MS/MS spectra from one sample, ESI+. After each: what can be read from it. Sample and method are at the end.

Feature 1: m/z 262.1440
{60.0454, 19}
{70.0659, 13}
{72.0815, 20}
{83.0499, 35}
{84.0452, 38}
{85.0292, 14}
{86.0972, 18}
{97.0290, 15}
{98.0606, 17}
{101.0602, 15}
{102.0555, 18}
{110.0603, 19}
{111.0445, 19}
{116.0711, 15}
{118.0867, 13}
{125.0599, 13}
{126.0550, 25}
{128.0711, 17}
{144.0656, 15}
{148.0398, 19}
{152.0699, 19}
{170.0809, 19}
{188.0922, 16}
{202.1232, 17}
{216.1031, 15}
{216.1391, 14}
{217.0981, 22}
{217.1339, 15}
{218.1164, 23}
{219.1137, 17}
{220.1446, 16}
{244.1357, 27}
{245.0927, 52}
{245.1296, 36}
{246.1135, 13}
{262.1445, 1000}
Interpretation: Best ion formula, uncertain: C15H20NO3+. Eluted at 153 s.
Annotated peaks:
60.0454 C2H6NO+
70.0659 C4H8N+
72.0815 C4H10N+
83.0499 C5H7O+
84.0452 C4H6NO+
85.0292 C4H5O2+
86.0972 C5H12N+
97.0290 C5H5O2+
98.0606 C5H8NO+
101.0602 C5H9O2+
102.0555 C4H8NO2+
110.0603 C6H8NO+
111.0445 C6H7O2+
116.0711 C5H10NO2+
118.0867 C5H12NO2+
125.0599 C7H9O2+
126.0550 C6H8NO2+
128.0711 C6H10NO2+
144.0656 C6H10NO3+
148.0398 C8H6NO2+
170.0809 C8H12NO3+
202.1232 C13H16NO+
216.1031 C13H14NO2+
216.1391 C14H18NO+
246.1135 C14H16NO3+
262.1445 C15H20NO3+ precursor

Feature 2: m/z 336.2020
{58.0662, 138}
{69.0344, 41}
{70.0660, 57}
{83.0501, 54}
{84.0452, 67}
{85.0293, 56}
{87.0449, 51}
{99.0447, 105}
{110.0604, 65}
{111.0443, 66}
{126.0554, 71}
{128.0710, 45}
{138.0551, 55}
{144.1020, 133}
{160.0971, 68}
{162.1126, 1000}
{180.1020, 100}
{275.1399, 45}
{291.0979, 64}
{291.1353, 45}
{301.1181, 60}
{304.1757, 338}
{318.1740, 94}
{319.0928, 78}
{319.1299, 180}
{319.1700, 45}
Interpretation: C15H30NO7+; most likely C15H29NO7 as [M+H]+. No structure assigned. Eluted at 154 s.
Annotated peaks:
58.0662 C3H8N+
69.0344 C4H5O+
70.0660 C4H8N+
83.0501 C5H7O+
84.0452 C4H6NO+
85.0293 C4H5O2+
87.0449 C4H7O2+
99.0447 C5H7O2+
110.0604 C6H8NO+
111.0443 C6H7O2+
126.0554 C6H8NO2+
128.0710 C6H10NO2+
138.0551 C7H8NO2+
144.1020 C7H14NO2+
160.0971 C7H14NO3+
162.1126 C7H16NO3+
180.1020 C10H14NO2+
304.1757 C14H26NO6+

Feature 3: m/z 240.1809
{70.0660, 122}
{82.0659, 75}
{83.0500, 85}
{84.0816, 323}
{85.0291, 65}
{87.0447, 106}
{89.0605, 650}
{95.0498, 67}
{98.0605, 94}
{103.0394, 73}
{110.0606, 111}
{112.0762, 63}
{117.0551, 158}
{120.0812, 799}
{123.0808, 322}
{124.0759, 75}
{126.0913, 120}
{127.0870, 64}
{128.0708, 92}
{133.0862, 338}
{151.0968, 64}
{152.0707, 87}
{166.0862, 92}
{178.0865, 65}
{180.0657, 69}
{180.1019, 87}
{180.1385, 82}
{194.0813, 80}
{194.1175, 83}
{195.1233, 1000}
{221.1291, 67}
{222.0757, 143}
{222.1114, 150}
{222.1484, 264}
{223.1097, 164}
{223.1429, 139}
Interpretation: Best ion formula, uncertain: C10H26NO5+. Eluted at 155 s.
Annotated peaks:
83.0500 C5H7O+
85.0291 C4H5O2+
87.0447 C4H7O2+
89.0605 C4H9O2+
95.0498 C6H7O+
103.0394 C4H7O3+
117.0551 C5H9O3+
151.0968 C6H15O4+
195.1233 C8H19O5+

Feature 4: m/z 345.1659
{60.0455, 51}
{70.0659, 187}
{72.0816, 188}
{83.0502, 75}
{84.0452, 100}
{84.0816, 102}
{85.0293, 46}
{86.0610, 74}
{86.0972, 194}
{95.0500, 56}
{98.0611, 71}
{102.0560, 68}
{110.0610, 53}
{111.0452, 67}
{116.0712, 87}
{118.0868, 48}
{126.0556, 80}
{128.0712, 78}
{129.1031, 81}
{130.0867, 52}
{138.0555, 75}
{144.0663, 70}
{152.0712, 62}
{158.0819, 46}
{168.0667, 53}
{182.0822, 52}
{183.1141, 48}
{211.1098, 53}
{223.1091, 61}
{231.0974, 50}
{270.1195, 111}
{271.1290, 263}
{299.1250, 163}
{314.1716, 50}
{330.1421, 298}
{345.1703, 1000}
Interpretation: Neutral losses: C2H6O to 299.1250, C6H10O5 to 183.1141. Fragments with one fitting formula: 168.0667 C8H10NO3+, 158.0819 C7H12NO3+, 144.0663 C6H10NO3+, 129.1031 C6H13N2O+, 126.0556 C6H8NO2+, 118.0868 C5H12NO2+, 116.0712 C5H10NO2+, 111.0452 C6H7O2+, 110.0610 C6H8NO+, 102.0560 C4H8NO2+, 98.0611 C5H8NO+, 95.0500 C6H7O+, 86.0972 C5H12N+, 86.0610 C4H8NO+, 85.0293 C4H5O2+, 84.0816 C5H10N+, 84.0452 C4H6NO+, 83.0502 C5H7O+, 72.0816 C4H10N+, 70.0659 C4H8N+, 60.0455 C2H6NO+. Tentative formulas, best first: C15H25N2O7+, score 0.43. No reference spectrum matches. Eluted at 157 s.

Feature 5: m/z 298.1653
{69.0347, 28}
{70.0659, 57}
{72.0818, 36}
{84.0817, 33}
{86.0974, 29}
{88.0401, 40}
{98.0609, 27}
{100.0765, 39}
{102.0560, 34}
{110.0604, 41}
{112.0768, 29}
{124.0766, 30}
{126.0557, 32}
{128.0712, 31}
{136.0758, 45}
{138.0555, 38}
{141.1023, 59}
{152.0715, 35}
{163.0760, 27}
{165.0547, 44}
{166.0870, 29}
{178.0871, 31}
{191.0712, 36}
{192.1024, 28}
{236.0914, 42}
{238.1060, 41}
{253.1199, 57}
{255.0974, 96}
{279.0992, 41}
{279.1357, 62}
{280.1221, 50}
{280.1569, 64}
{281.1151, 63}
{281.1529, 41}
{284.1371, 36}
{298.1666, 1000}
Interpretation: Best ion formula, uncertain: C15H24NO5+. Another ion of the same compound would help confirm this. Eluted at 158 s.
Annotated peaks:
69.0347 C4H5O+
70.0659 C4H8N+
72.0818 C4H10N+
84.0817 C5H10N+
86.0974 C5H12N+
88.0401 C3H6NO2+
98.0609 C5H8NO+
100.0765 C5H10NO+
102.0560 C4H8NO2+
110.0604 C6H8NO+
112.0768 C6H10NO+
124.0766 C7H10NO+
126.0557 C6H8NO2+
128.0712 C6H10NO2+
136.0758 C8H10NO+
138.0555 C7H8NO2+
152.0715 C8H10NO2+
163.0760 C10H11O2+
165.0547 C9H9O3+
166.0870 C9H12NO2+
178.0871 C10H12NO2+
192.1024 C11H14NO2+
236.0914 C12H14NO4+
280.1569 C15H22NO4+
298.1666 C15H24NO5+ precursor

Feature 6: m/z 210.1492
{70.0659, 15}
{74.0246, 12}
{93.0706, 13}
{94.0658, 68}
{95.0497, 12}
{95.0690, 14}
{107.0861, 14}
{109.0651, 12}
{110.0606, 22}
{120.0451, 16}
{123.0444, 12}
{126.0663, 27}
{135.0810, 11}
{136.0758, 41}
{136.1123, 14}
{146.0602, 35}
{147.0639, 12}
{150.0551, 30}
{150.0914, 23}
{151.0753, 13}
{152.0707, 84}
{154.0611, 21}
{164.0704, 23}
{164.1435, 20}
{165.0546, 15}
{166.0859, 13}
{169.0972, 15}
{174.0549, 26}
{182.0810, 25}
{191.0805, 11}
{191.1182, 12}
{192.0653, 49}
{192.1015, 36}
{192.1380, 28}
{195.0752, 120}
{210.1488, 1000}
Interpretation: C12H20NO2+; most likely C12H19NO2 as [M+H]+. No structure assigned. Eluted at 158 s.

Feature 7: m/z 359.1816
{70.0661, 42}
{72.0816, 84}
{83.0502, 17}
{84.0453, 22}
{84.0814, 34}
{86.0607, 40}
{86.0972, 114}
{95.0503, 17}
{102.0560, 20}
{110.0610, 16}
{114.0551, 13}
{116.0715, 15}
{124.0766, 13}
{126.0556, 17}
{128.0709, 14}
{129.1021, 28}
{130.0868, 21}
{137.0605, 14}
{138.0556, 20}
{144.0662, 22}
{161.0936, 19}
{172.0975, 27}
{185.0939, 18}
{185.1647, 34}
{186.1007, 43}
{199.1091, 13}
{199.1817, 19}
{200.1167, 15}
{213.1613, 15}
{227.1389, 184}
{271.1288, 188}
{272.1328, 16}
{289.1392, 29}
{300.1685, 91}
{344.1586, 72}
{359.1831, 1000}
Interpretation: C16H27N2O7+; most likely C16H26N2O7 as [M+H]+. No structure assigned. Eluted at 159 s.
Annotated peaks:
70.0661 C4H8N+
72.0816 C4H10N+
83.0502 C5H7O+
84.0453 C4H6NO+
84.0814 C5H10N+
86.0607 C4H8NO+
86.0972 C5H12N+
95.0503 C6H7O+
102.0560 C4H8NO2+
110.0610 C6H8NO+
114.0551 C5H8NO2+
116.0715 C5H10NO2+
124.0766 C7H10NO+
126.0556 C6H8NO2+
128.0709 C6H10NO2+
129.1021 C6H13N2O+
130.0868 C6H12NO2+
137.0605 C8H9O2+
138.0556 C7H8NO2+
144.0662 C6H10NO3+
161.0936 C6H13N2O3+
172.0975 C8H14NO3+
185.1647 C10H21N2O+
199.1091 C9H15N2O3+
199.1817 C11H23N2O+
213.1613 C11H21N2O2+
227.1389 C11H19N2O3+
271.1288 C12H19N2O5+
289.1392 C12H21N2O6+
300.1685 C14H24N2O5+•
344.1586 C15H24N2O7+•
359.1831 C16H27N2O7+ precursor

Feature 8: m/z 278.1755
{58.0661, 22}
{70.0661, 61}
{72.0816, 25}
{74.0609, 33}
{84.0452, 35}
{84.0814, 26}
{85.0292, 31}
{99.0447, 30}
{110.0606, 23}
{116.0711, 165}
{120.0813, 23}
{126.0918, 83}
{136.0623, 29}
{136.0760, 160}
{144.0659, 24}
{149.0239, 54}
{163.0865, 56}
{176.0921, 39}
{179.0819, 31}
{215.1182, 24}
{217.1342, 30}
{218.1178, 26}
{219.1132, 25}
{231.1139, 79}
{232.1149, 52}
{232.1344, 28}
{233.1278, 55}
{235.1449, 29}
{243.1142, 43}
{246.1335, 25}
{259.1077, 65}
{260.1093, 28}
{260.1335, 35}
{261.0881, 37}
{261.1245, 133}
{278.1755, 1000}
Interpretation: C16H24NO3+; most likely C16H23NO3 as [M+H]+. No structure assigned. Eluted at 159 s.
Annotated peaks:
58.0661 C3H8N+
70.0661 C4H8N+
72.0816 C4H10N+
74.0609 C3H8NO+
84.0452 C4H6NO+
84.0814 C5H10N+
85.0292 C4H5O2+
99.0447 C5H7O2+
110.0606 C6H8NO+
116.0711 C5H10NO2+
120.0813 C8H10N+
126.0918 C7H12NO+
136.0760 C8H10NO+
144.0659 C6H10NO3+
149.0239 C8H5O3+
218.1178 C13H16NO2+
232.1344 C14H18NO2+
278.1755 C16H24NO3+ precursor

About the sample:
Listed for the study as a whole: Synechococcus, environmental samples
MS platform: Q Exactive
Run details: method: Pos mode, MS2; material: marine DOM
Project: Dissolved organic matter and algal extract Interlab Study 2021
Keywords: Marine water, Phytoplankton
Repository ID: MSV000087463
